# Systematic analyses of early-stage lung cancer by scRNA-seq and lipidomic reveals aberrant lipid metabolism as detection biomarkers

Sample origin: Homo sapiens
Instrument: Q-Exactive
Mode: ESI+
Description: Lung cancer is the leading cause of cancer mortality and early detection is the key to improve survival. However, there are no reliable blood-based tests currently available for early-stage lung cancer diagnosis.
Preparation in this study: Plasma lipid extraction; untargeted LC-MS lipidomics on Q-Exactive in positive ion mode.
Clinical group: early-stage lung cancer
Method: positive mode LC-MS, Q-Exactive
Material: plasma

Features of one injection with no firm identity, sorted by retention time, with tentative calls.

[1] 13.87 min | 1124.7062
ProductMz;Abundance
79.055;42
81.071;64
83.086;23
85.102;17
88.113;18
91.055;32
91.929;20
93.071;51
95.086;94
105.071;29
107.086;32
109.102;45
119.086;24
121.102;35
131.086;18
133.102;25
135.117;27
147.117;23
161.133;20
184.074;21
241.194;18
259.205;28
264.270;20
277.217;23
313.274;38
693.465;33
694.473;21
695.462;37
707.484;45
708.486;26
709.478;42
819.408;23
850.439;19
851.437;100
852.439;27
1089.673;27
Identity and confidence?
Losses from the precursor: H2O + NH3 to 1089.673. Low-mass fragments fit 147.117 C11H15+, 135.117 C10H15+, 131.086 C10H11+, 121.102 C9H13+, 119.086 C9H11+, 109.102 C8H13+, 107.086 C8H11+, 105.071 C8H9+, 95.086 C7H11+, 93.071 C7H9+, 91.055 C7H7+, 88.113 C5H14N+, 85.102 C6H13+, 83.086 C6H11+, 81.071 C6H9+, 79.055 C6H7+.

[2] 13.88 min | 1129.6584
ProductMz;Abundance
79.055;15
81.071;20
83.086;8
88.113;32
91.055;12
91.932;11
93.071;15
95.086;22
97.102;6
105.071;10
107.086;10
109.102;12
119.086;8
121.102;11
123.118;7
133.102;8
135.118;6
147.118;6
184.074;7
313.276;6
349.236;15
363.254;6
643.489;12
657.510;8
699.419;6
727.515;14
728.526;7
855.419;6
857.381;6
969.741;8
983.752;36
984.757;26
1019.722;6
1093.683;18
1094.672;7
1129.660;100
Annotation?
Losses from the precursor: HCl to 1093.683. Low-mass fragments fit 147.118 C11H15+, 135.118 C10H15+, 133.102 C10H13+, 123.118 C9H15+, 121.102 C9H13+, 119.086 C9H11+, 109.102 C8H13+, 107.086 C8H11+, 105.071 C8H9+, 97.102 C7H13+, 95.086 C7H11+, 93.071 C7H9+, 91.055 C7H7+, 88.113 C5H14N+, 83.086 C6H11+, 81.071 C6H9+, 79.055 C6H7+.

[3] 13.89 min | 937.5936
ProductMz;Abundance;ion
86.097;23;C5H12N+
104.108;6;C5H14NO+
125.000;14;C2H6O4P+
184.074;100;
185.078;7;
919.582;13;C50H84N2O11P+ (loss of H2O)
920.586;4;
What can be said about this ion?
Best ion formula, uncertain: C50H86N2O12P+. Likely class: Glycerophospholipids. Confidence 0.61.

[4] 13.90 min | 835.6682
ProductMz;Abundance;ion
59.061;100;C2H7N2+
86.097;19;C5H12N+
88.113;24;C5H14N+
125.000;5;
146.982;13;
184.074;43;
652.603;11;
776.594;4;C44H84NNaO6P+ (loss of C3H9N)
835.671;14;C47H93N2NaO6P+ (precursor)
What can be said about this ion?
C47H93N2NaO6P+; most likely C47H93N2O6P as [M+Na]+. No structure assigned. Confidence 0.73.

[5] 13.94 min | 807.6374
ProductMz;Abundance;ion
59.061;100;C2H7N2+
81.071;4;C6H9+
86.097;21;C5H12N+
95.086;5;C7H11+
125.000;8;
146.982;13;
184.074;73;
185.078;4;
624.568;7;
807.642;7;C45H89N2NaO6P+ (precursor)
Identity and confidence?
C45H89N2NaO6P+; most likely C45H89N2O6P as [M+Na]+. No structure assigned. Confidence 0.72.

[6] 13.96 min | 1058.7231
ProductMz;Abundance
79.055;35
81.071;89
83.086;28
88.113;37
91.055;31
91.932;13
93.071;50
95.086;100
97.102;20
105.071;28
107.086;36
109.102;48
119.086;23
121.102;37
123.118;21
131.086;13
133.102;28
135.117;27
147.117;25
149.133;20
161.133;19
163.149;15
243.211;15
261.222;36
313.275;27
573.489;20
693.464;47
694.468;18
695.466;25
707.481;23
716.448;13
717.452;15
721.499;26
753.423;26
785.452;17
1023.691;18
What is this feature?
Losses from the precursor: H2O + NH3 to 1023.691. Low-mass fragments fit 163.149 C12H19+, 161.133 C12H17+, 149.133 C11H17+, 147.117 C11H15+, 135.117 C10H15+, 133.102 C10H13+, 131.086 C10H11+, 123.118 C9H15+, 121.102 C9H13+, 119.086 C9H11+, 109.102 C8H13+, 107.086 C8H11+, 105.071 C8H9+, 97.102 C7H13+, 95.086 C7H11+, 93.071 C7H9+, 91.055 C7H7+, 88.113 C5H14N+, 83.086 C6H11+, 81.071 C6H9+, 79.055 C6H7+.

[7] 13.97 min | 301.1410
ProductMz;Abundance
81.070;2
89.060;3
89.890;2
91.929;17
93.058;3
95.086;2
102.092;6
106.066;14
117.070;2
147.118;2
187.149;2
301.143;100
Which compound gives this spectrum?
Best ion formula, uncertain: C16H22NaO4+. May be an in-source fragment.

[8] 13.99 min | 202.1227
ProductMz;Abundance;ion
174.092;40;C11H12NO+ (loss of C2H4)
175.095;4;
202.123;100;C13H16NO+ (precursor)
What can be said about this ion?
[M+H]+ of C13H15NO; best candidate, uncertain: 6-ethoxy-2,4-dimethylquinoline, CCOc1ccc2nc(C)cc(C)c2c1. Confidence 0.67.
Possible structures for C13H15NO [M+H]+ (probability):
6-ethoxy-2,4-dimethylquinoline, CCOc1ccc2nc(C)cc(C)c2c1 0.67
not listed 0.33
